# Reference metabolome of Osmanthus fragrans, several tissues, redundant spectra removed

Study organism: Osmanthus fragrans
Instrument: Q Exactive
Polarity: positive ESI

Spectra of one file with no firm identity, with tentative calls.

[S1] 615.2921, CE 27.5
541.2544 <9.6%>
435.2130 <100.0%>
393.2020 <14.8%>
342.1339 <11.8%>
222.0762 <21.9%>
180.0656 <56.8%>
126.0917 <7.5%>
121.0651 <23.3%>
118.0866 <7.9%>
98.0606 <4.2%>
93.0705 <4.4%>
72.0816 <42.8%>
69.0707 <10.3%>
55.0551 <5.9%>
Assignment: By mass alone: 126.0917 C7H12NO+, 121.0651 C8H9O+, 118.0866 C5H12NO2+.

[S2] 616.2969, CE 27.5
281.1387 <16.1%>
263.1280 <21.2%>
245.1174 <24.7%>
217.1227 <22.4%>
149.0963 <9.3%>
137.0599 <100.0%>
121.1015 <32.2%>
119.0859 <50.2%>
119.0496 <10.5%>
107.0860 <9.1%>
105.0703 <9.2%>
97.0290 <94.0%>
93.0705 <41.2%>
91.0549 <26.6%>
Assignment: Best ion formula, uncertain: C29H46NO13+. Estimated probability 0.82.
Fragment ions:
91.0549 C7H7+
93.0705 C7H9+
97.0290 C5H5O2+
105.0703 C8H9+
107.0860 C8H11+
119.0496 C8H7O+
119.0859 C9H11+
121.1015 C9H13+
137.0599 C8H9O2+
149.0963 C10H13O+
217.1227 C14H17O2+
245.1174 C15H17O3+
263.1280 C15H19O4+
281.1387 C15H21O5+

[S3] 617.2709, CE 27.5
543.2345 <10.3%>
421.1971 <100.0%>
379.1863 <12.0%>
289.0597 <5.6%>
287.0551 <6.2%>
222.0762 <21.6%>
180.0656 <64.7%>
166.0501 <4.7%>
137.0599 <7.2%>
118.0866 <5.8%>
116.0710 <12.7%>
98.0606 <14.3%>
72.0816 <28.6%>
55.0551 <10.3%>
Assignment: By mass alone: 118.0866 C5H12NO2+, 116.0710 C5H10NO2+, 98.0606 C5H8NO+. Tentative formulas, best first: C31H41N2O11+ (score 0.23, explains 80%).

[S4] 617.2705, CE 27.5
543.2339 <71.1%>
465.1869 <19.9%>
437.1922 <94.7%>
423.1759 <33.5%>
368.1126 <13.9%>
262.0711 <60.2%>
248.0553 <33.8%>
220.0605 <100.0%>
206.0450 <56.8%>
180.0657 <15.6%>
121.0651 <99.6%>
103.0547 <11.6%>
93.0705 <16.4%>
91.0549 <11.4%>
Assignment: By mass alone: 121.0651 C8H9O+, 103.0547 C8H7+, 93.0705 C7H9+, 91.0549 C7H7+. Tentative formulas, best first: C31H41N2O11+ (score 0.26, explains 100%).

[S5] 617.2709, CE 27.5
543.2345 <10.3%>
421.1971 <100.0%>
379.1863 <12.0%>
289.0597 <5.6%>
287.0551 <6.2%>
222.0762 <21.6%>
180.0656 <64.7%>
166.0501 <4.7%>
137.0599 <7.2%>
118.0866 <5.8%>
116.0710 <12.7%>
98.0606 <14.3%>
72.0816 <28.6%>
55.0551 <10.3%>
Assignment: By mass alone: 118.0866 C5H12NO2+, 116.0710 C5H10NO2+, 98.0606 C5H8NO+. Tentative formulas, best first: C31H41N2O11+ (score 0.23, explains 80%).

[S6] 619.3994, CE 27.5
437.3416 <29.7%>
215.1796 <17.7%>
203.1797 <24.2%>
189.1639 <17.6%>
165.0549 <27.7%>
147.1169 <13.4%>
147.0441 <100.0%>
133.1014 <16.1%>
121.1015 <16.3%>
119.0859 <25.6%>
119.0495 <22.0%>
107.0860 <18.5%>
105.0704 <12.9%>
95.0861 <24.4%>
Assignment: Tentatively 3-O-cis-Coumaroylmaslinic acid, CC1(C)CCC2(C(=O)O)CCC3(C)C(=CCC4C5(C)CC(O)C(OC(=O)C=Cc6ccc(O)cc6)C(C)(C)C5CCC43C)C2C1 or a related isomer (C39H54O6, [M+H]+). Class: Prenol lipids. Estimated probability 0.51.
Fragment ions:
95.0861 C7H11+
105.0704 C8H9+
107.0860 C8H11+
119.0495 C8H7O+
119.0859 C9H11+
121.1015 C9H13+
133.1014 C10H13+
147.0441 C9H7O2+
147.1169 C11H15+
165.0549 C9H9O3+
189.1639 C14H21+
203.1797 C15H23+
215.1796 C16H23+
437.3416 C30H45O2+
Structure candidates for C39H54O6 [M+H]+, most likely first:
3-O-cis-Coumaroylmaslinic acid, CC1(C)CCC2(C(=O)O)CCC3(C)C(=CCC4C5(C)CC(O)C(OC(=O)C=Cc6ccc(O)cc6)C(C)(C)C5CCC43C)C2C1 0.12
CC1CCC2(C(=O)O)CCC3(C)C(=CCC4C5(C)CC(O)C(OC(=O)C=Cc6ccc(O)cc6)C(C)(C)C5CCC43C)C2C1C 0.07
coumaroylhederagenin, CC1(C)CCC2(C(=O)O)CCC3(C)C(=CCC4C5(C)CCC(O)C(C)(COC(=O)C=Cc6ccc(O)cc6)C5CCC43C)C2C1 0.03
none of these 0.78

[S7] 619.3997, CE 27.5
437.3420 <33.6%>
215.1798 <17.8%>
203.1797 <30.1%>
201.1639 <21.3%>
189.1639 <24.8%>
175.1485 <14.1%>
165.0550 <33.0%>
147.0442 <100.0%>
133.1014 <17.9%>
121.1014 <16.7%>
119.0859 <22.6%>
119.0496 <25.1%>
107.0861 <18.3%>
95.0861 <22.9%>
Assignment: Tentatively 3-O-cis-Coumaroylmaslinic acid, CC1(C)CCC2(C(=O)O)CCC3(C)C(=CCC4C5(C)CC(O)C(OC(=O)C=Cc6ccc(O)cc6)C(C)(C)C5CCC43C)C2C1 or a related isomer (C39H54O6, [M+H]+). Estimated probability 0.52.
Fragment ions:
95.0861 C7H11+
107.0861 C8H11+
119.0496 C8H7O+
119.0859 C9H11+
121.1014 C9H13+
133.1014 C10H13+
147.0442 C9H7O2+
165.0550 C9H9O3+
175.1485 C13H19+
189.1639 C14H21+
201.1639 C15H21+
203.1797 C15H23+
215.1798 C16H23+
437.3420 C30H45O2+
Structure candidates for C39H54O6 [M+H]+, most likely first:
3-O-cis-Coumaroylmaslinic acid, CC1(C)CCC2(C(=O)O)CCC3(C)C(=CCC4C5(C)CC(O)C(OC(=O)C=Cc6ccc(O)cc6)C(C)(C)C5CCC43C)C2C1 0.17
CC1CCC2(C(=O)O)CCC3(C)C(=CCC4C5(C)CC(O)C(OC(=O)C=Cc6ccc(O)cc6)C(C)(C)C5CCC43C)C2C1C 0.09
none of these 0.74

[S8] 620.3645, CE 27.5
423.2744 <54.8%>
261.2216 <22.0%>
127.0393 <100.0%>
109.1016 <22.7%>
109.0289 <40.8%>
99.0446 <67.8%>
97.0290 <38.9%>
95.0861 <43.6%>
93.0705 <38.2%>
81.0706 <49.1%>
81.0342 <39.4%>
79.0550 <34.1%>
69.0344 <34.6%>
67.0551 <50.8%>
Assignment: Tentatively CCC=CCC=CCC=CCCCCCCCC(=O)OCC1OC(CO)(OC2OC(CO)C(O)C(O)C2O)C(O)C1O or a related isomer (C30H50O12, [M+NH4]+). Estimated probability 0.51.
Fragment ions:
67.0551 C5H7+
69.0344 C4H5O+
79.0550 C6H7+
81.0342 C5H5O+
81.0706 C6H9+
93.0705 C7H9+
95.0861 C7H11+
97.0290 C5H5O2+
99.0446 C5H7O2+
109.0289 C6H5O2+
109.1016 C8H13+
127.0393 C6H7O3+
261.2216 C18H29O+
423.2744 C24H39O6+
Structure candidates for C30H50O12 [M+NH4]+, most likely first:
CCC=CCC=CCC=CCCCCCCCC(=O)OCC1OC(CO)(OC2OC(CO)C(O)C(O)C2O)C(O)C1O 0.08
CCC=CCC=CCC=CCCCCCCCC(=O)OCC1OC(OC2(CO)OC(CO)C(O)C2O)C(O)C(O)C1O 0.07
CCC=CCC=CCC=CCCCCCCCC(=O)OCC1(OC2OC(CO)C(O)C(O)C2O)OC(CO)C(O)C1O 0.07
none of these 0.78

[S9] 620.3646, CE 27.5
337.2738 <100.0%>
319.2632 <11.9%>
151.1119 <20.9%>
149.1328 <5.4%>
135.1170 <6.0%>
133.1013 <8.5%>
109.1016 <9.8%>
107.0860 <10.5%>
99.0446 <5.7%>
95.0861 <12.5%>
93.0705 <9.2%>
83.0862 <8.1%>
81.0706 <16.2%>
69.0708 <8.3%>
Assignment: Best ion formula, uncertain: C30H54NO12+. Estimated probability 0.63.
Fragment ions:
69.0708 C5H9+
81.0706 C6H9+
83.0862 C6H11+
93.0705 C7H9+
95.0861 C7H11+
99.0446 C5H7O2+
107.0860 C8H11+
109.1016 C8H13+
133.1013 C10H13+
135.1170 C10H15+
149.1328 C11H17+
151.1119 C10H15O+
319.2632 C21H35O2+
337.2738 C21H37O3+

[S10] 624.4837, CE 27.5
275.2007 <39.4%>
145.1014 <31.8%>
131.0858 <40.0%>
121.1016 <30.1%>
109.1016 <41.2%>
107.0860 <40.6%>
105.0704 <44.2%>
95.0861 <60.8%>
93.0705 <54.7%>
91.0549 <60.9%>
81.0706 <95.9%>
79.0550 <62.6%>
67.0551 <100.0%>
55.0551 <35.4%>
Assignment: By mass alone: 145.1014 C11H13+, 131.0858 C10H11+, 121.1016 C9H13+, 109.1016 C8H13+, 107.0860 C8H11+, 105.0704 C8H9+, 95.0861 C7H11+, 93.0705 C7H9+, 91.0549 C7H7+, 81.0706 C6H9+. Possible markers: 91.0549 (benzyl or tropylium).

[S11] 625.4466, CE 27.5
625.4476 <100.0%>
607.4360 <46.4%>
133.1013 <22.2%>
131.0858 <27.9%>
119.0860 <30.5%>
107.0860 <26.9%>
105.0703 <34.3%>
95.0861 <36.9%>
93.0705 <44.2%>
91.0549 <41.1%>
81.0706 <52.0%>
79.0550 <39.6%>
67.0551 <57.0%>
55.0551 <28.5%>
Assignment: Best ion formula, uncertain: C39H61O6+. Estimated probability 0.81.
Fragment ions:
55.0551 C4H7+
67.0551 C5H7+
79.0550 C6H7+
81.0706 C6H9+
91.0549 C7H7+
93.0705 C7H9+
95.0861 C7H11+
105.0703 C8H9+
107.0860 C8H11+
119.0860 C9H11+
131.0858 C10H11+
133.1013 C10H13+
607.4360 C39H59O5+
625.4476 C39H61O6+ precursor

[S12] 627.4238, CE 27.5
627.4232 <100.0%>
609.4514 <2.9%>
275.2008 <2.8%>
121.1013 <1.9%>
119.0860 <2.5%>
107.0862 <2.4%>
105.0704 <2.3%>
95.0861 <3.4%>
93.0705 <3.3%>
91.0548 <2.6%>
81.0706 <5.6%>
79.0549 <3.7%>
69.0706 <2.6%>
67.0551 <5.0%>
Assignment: C36H60NaO7+; most likely C36H60O7 as [M+Na]+. No structure assigned. Estimated probability 0.78.
Fragment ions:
67.0551 C5H7+
69.0706 C5H9+
79.0549 C6H7+
81.0706 C6H9+
91.0548 C7H7+
93.0705 C7H9+
95.0861 C7H11+
105.0704 C8H9+
107.0862 C8H11+
119.0860 C9H11+
121.1013 C9H13+
275.2008 C18H27O2+
627.4232 C36H60NaO7+ precursor

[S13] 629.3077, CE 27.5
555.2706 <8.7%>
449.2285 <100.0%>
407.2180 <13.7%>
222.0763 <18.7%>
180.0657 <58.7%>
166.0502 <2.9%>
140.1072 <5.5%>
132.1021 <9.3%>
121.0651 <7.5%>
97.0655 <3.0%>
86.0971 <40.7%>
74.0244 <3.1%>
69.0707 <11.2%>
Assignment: By mass alone: 140.1072 C8H14NO+, 132.1021 C6H14NO2+, 121.0651 C8H9O+, 86.0971 C5H12N+. Possible markers: 86.0971 (leucine or isoleucine immonium). Tentative formulas, best first: C33H45N2O10+ (score 0.22, explains 92%).

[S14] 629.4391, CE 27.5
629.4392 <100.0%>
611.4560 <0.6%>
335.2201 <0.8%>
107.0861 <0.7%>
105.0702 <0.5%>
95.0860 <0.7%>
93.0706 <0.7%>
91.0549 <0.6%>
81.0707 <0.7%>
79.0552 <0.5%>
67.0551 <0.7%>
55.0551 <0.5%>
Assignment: Best ion formula, uncertain: C36H62NaO7+. Estimated probability 0.51.
Fragment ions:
55.0551 C4H7+
67.0551 C5H7+
79.0552 C6H7+
81.0707 C6H9+
91.0549 C7H7+
93.0706 C7H9+
95.0860 C7H11+
105.0702 C8H9+
107.0861 C8H11+
335.2201 C18H32NaO4+
629.4392 C36H62NaO7+ precursor

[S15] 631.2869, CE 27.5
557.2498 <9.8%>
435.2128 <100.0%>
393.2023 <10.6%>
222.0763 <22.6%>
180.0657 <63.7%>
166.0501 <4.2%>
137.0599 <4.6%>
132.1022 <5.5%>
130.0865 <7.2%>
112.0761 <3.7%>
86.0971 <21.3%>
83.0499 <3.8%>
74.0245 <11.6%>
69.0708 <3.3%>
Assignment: By mass alone: 132.1022 C6H14NO2+, 130.0865 C6H12NO2+, 86.0971 C5H12N+. Possible markers: 86.0971 (leucine or isoleucine immonium). Tentative formulas, best first: C32H43N2O11+ (score 0.21, explains 86%).

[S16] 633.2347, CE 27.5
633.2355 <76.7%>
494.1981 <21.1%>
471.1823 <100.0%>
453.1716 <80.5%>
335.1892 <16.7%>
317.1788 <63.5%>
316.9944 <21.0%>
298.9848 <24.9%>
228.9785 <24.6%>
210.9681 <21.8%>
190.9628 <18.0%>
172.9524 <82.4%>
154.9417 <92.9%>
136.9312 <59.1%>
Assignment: Losses from the precursor: C6H10O5 to 471.1823, C6H12O6 to 453.1716.

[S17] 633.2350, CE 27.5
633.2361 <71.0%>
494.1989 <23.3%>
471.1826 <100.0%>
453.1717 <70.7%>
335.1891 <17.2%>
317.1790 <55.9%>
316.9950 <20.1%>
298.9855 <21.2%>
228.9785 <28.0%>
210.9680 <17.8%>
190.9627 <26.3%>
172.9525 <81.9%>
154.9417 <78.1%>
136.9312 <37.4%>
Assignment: Losses from the precursor: C6H10O5 to 471.1826, C6H12O6 to 453.1717.

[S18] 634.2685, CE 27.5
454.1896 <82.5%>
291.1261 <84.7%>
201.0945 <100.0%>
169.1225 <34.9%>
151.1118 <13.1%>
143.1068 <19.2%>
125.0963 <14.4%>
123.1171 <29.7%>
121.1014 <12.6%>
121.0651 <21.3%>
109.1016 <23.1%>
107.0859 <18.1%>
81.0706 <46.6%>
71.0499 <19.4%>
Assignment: Tentative formulas, best first: C32H44NO10S+ (score 0.51, explains 96%). Under C32H44NO10S+: fragments: 454.1896 C22H32NO7S+, 201.0945 C10H17O2S+, 169.1225 C10H17O2+, 151.1118 C10H15O+, 143.1068 C8H15O2+, 125.0963 C8H13O+, 123.1171 C9H15+, 121.1014 C9H13+, 121.0651 C8H9O+, 109.1016 C8H13+, 107.0859 C8H11+, 81.0706 C6H9+, 71.0499 C4H7O+.

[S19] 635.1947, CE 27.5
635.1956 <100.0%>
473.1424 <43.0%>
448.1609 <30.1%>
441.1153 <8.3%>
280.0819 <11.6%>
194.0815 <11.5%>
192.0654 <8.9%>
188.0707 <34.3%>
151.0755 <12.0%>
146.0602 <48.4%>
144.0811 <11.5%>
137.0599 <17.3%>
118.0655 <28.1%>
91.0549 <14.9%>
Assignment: Losses from the precursor: C6H10O5 to 473.1424. By mass alone: 144.0811 C10H10N+, 118.0655 C8H8N+, 91.0549 C7H7+. Possible markers: 91.0549 (benzyl or tropylium).

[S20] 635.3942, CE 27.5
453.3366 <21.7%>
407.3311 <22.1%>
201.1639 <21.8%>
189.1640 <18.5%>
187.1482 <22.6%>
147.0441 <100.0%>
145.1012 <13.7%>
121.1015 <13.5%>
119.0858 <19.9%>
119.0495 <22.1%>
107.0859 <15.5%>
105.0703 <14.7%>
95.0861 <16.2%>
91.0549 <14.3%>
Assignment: Tentatively 3-O-Coumaroylarjunolic acid, CC1(C)CCC2(C(=O)O)CCC3(C)C(=CCC4C5(C)CC(O)C(OC(=O)C=Cc6ccc(O)cc6)C(C)(CO)C5CCC43C)C2C1 or a related isomer (C39H54O7, [M+H]+). Estimated probability 0.51.
Fragment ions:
91.0549 C7H7+
95.0861 C7H11+
105.0703 C8H9+
107.0859 C8H11+
119.0495 C8H7O+
119.0858 C9H11+
121.1015 C9H13+
145.1012 C11H13+
147.0441 C9H7O2+
187.1482 C14H19+
189.1640 C14H21+
201.1639 C15H21+
407.3311 C29H43O+
453.3366 C30H45O3+
Structure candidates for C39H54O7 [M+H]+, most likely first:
3-O-trans-p-coumaroyltormentic acid, CC1CCC2(C(=O)O)CCC3(C)C(=CCC4C5(C)CC(O)C(OC(=O)C=Cc6ccc(O)cc6)C(C)(C)C5CCC43C)C2C1(C)O 0.17
3-O-Coumaroylarjunolic acid, CC1(C)CCC2(C(=O)O)CCC3(C)C(=CCC4C5(C)CC(O)C(OC(=O)C=Cc6ccc(O)cc6)C(C)(CO)C5CCC43C)C2C1 0.04
CC1(C)CCC2(C(=O)O)CCC3(C)C(=CCC4C5(C)CC(O)C(O)C(C)(COC(=O)C=Cc6ccc(O)cc6)C5CCC43C)C2C1 0.04
3-O-Coumaroylasiatic acid, CC1CCC2(C(=O)O)CCC3(C)C(=CCC4C5(C)CC(O)C(OC(=O)C=Cc6ccc(O)cc6)C(C)(CO)C5CCC43C)C2C1C 0.03
none of these 0.72

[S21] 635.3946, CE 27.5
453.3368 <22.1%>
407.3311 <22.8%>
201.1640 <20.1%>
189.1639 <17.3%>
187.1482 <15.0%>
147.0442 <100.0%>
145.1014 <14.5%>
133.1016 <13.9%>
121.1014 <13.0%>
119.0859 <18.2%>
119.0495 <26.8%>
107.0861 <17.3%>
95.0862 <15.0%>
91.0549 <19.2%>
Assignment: Tentatively 3-O-Coumaroylarjunolic acid, CC1(C)CCC2(C(=O)O)CCC3(C)C(=CCC4C5(C)CC(O)C(OC(=O)C=Cc6ccc(O)cc6)C(C)(CO)C5CCC43C)C2C1 or a related isomer (C39H54O7, [M+H]+). Class: Prenol lipids. Estimated probability 0.51.
Fragment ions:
91.0549 C7H7+
95.0862 C7H11+
107.0861 C8H11+
119.0495 C8H7O+
119.0859 C9H11+
121.1014 C9H13+
133.1016 C10H13+
145.1014 C11H13+
147.0442 C9H7O2+
187.1482 C14H19+
189.1639 C14H21+
201.1640 C15H21+
407.3311 C29H43O+
453.3368 C30H45O3+
Structure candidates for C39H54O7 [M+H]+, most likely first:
3-O-trans-p-coumaroyltormentic acid, CC1CCC2(C(=O)O)CCC3(C)C(=CCC4C5(C)CC(O)C(OC(=O)C=Cc6ccc(O)cc6)C(C)(C)C5CCC43C)C2C1(C)O 0.17
3-O-Coumaroylarjunolic acid, CC1(C)CCC2(C(=O)O)CCC3(C)C(=CCC4C5(C)CC(O)C(OC(=O)C=Cc6ccc(O)cc6)C(C)(CO)C5CCC43C)C2C1 0.04
CC1(C)CCC2(C(=O)O)CCC3(C)C(=CCC4C5(C)CC(O)C(O)C(C)(COC(=O)C=Cc6ccc(O)cc6)C5CCC43C)C2C1 0.04
3-O-Coumaroylasiatic acid, CC1CCC2(C(=O)O)CCC3(C)C(=CCC4C5(C)CC(O)C(OC(=O)C=Cc6ccc(O)cc6)C(C)(CO)C5CCC43C)C2C1C 0.03
none of these 0.72

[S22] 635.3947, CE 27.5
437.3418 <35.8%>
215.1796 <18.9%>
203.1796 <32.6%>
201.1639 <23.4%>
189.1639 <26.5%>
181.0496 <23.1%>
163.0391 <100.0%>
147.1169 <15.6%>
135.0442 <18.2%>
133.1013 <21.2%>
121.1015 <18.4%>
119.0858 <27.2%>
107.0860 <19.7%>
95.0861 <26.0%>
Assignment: Tentatively CC1(C)CCC2(C(=O)O)CCC3(C)C(=CCC4C5(C)CC(O)C(OC(=O)C=Cc6ccc(O)c(O)c6)C(C)(C)C5CCC43C)C2C1 or a related isomer (C39H54O7, [M+H]+). Estimated probability 0.51.
Fragment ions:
95.0861 C7H11+
107.0860 C8H11+
119.0858 C9H11+
121.1015 C9H13+
133.1013 C10H13+
135.0442 C8H7O2+
147.1169 C11H15+
163.0391 C9H7O3+
181.0496 C9H9O4+
189.1639 C14H21+
201.1639 C15H21+
203.1796 C15H23+
215.1796 C16H23+
437.3418 C30H45O2+
Structure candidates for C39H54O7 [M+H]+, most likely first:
2-O-caffeoyl maslinic acid, CC1(C)CCC2(C(=O)O)CCC3(C)C(=CCC4C5(C)CC(OC(=O)C=Cc6ccc(O)c(O)c6)C(O)C(C)(C)C5CCC43C)C2C1 0.08
CC1(C)CCC2(C(=O)O)CCC3(C)C(=CCC4C5(C)CC(O)C(OC(=O)C=Cc6ccc(O)c(O)c6)C(C)(C)C5CCC43C)C2C1 0.03
none of these 0.89

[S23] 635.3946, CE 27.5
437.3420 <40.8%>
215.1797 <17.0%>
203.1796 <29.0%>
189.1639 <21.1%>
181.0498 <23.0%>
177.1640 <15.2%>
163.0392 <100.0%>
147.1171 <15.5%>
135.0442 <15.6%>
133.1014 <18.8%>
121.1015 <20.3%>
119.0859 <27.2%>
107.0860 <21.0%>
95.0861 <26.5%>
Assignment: Tentatively CC1(C)CCC2(C(=O)O)CCC3(C)C(=CCC4C5(C)CC(O)C(OC(=O)C=Cc6ccc(O)c(O)c6)C(C)(C)C5CCC43C)C2C1 or a related isomer (C39H54O7, [M+H]+). Estimated probability 0.51.
Fragment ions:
95.0861 C7H11+
107.0860 C8H11+
119.0859 C9H11+
121.1015 C9H13+
133.1014 C10H13+
135.0442 C8H7O2+
147.1171 C11H15+
163.0392 C9H7O3+
177.1640 C13H21+
181.0498 C9H9O4+
189.1639 C14H21+
203.1796 C15H23+
215.1797 C16H23+
437.3420 C30H45O2+
Structure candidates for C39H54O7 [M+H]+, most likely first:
2-O-caffeoyl maslinic acid, CC1(C)CCC2(C(=O)O)CCC3(C)C(=CCC4C5(C)CC(OC(=O)C=Cc6ccc(O)c(O)c6)C(O)C(C)(C)C5CCC43C)C2C1 0.08
CC1(C)CCC2(C(=O)O)CCC3(C)C(=CCC4C5(C)CC(O)C(OC(=O)C=Cc6ccc(O)c(O)c6)C(C)(C)C5CCC43C)C2C1 0.03
none of these 0.89

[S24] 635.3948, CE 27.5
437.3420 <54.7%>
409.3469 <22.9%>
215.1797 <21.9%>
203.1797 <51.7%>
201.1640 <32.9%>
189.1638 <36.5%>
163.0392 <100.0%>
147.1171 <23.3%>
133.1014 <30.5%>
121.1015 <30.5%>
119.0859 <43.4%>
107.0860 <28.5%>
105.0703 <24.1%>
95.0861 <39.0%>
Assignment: Tentatively CC1(C)CCC2(C(=O)O)CCC3(C)C(=CCC4C5(C)CC(O)C(OC(=O)C=Cc6ccc(O)c(O)c6)C(C)(C)C5CCC43C)C2C1 or a related isomer (C39H54O7, [M+H]+). Estimated probability 0.51.
Fragment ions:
95.0861 C7H11+
105.0703 C8H9+
107.0860 C8H11+
119.0859 C9H11+
121.1015 C9H13+
133.1014 C10H13+
147.1171 C11H15+
163.0392 C9H7O3+
189.1638 C14H21+
201.1640 C15H21+
203.1797 C15H23+
215.1797 C16H23+
409.3469 C29H45O+
437.3420 C30H45O2+
Structure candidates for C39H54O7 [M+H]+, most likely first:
2-O-caffeoyl maslinic acid, CC1(C)CCC2(C(=O)O)CCC3(C)C(=CCC4C5(C)CC(OC(=O)C=Cc6ccc(O)c(O)c6)C(O)C(C)(C)C5CCC43C)C2C1 0.08
CC1(C)CCC2(C(=O)O)CCC3(C)C(=CCC4C5(C)CC(O)C(OC(=O)C=Cc6ccc(O)c(O)c6)C(C)(C)C5CCC43C)C2C1 0.03
none of these 0.89

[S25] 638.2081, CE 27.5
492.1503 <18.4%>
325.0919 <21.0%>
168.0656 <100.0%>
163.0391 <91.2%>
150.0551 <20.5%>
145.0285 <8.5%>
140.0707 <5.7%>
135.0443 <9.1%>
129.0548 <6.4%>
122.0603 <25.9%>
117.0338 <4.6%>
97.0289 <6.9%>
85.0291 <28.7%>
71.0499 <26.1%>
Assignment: C29H36NO15+; most likely C29H35NO15 as [M+H]+. No structure assigned. Estimated probability 0.87.
Fragment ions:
71.0499 C4H7O+
85.0291 C4H5O2+
97.0289 C5H5O2+
117.0338 C8H5O+
122.0603 C7H8NO+
129.0548 C6H9O3+
135.0443 C8H7O2+
140.0707 C7H10NO2+
145.0285 C9H5O2+
150.0551 C8H8NO2+
163.0391 C9H7O3+
168.0656 C8H10NO3+
325.0919 C15H17O8+
492.1503 C23H26NO11+

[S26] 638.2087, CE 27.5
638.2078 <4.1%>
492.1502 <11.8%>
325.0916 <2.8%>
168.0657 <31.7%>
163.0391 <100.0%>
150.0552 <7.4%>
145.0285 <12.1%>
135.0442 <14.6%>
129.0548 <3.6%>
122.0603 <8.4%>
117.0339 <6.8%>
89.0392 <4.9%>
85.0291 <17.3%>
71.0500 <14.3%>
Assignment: C29H36NO15+; most likely C29H35NO15 as [M+H]+. No structure assigned. Estimated probability 0.84.
Fragment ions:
71.0500 C4H7O+
85.0291 C4H5O2+
89.0392 C7H5+
117.0339 C8H5O+
122.0603 C7H8NO+
135.0442 C8H7O2+
145.0285 C9H5O2+
150.0552 C8H8NO2+
163.0391 C9H7O3+
168.0657 C8H10NO3+
492.1502 C23H26NO11+
638.2078 C29H36NO15+ precursor

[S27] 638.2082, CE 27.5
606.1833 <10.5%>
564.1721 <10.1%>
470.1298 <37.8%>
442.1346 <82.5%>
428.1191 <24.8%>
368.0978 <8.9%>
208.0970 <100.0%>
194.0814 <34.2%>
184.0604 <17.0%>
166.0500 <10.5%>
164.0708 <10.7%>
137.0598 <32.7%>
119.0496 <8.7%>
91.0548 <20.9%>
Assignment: C29H36NO15+; most likely C29H35NO15 as [M+H]+. No structure assigned. Estimated probability 0.85.
Fragment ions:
91.0548 C7H7+
119.0496 C8H7O+
137.0598 C8H9O2+
164.0708 C9H10NO2+
166.0500 C8H8NO3+
184.0604 C8H10NO4+
194.0814 C10H12NO3+
208.0970 C11H14NO3+
368.0978 C16H18NO9+
428.1191 C18H22NO11+
442.1346 C19H24NO11+
470.1298 C20H24NO12+
564.1721 C26H30NO13+
606.1833 C28H32NO14+

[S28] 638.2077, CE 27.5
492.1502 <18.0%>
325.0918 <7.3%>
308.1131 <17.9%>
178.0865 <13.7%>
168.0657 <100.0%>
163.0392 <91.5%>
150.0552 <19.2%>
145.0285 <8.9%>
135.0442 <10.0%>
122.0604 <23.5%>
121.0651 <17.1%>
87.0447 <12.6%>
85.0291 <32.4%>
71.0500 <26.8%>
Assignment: C29H36NO15+; most likely C29H35NO15 as [M+H]+. No structure assigned. Estimated probability 0.84.
Fragment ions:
71.0500 C4H7O+
85.0291 C4H5O2+
87.0447 C4H7O2+
121.0651 C8H9O+
122.0604 C7H8NO+
135.0442 C8H7O2+
145.0285 C9H5O2+
150.0552 C8H8NO2+
163.0392 C9H7O3+
168.0657 C8H10NO3+
178.0865 C10H12NO2+
308.1131 C15H18NO6+
325.0918 C15H17O8+
492.1502 C23H26NO11+

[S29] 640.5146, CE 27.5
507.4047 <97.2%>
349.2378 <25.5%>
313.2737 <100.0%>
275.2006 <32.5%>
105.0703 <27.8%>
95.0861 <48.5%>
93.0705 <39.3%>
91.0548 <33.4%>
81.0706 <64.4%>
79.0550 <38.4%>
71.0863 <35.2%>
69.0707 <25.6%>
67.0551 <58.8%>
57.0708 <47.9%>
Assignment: C37H70NO7+; most likely C37H66O7 as [M+NH4]+. No structure assigned. Estimated probability 0.75.
Fragment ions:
57.0708 C4H9+
67.0551 C5H7+
69.0707 C5H9+
71.0863 C5H11+
79.0550 C6H7+
81.0706 C6H9+
91.0548 C7H7+
93.0705 C7H9+
95.0861 C7H11+
105.0703 C8H9+
275.2006 C18H27O2+
313.2737 C19H37O3+
349.2378 C21H33O4+
507.4047 C31H55O5+
